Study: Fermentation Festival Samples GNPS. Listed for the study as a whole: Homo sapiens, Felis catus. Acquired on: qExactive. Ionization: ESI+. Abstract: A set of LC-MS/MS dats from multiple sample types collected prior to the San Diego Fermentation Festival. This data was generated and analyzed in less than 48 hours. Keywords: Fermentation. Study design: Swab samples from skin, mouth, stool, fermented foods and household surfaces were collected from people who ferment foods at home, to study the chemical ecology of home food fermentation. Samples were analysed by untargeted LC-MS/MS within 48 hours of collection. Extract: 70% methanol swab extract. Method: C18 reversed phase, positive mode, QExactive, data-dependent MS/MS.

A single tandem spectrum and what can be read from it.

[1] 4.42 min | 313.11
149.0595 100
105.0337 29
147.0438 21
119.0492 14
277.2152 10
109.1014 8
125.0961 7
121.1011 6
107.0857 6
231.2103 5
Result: Small ions: 125.0961 C8H13O+, 109.1014 C8H13+, 107.0857 C8H11+.
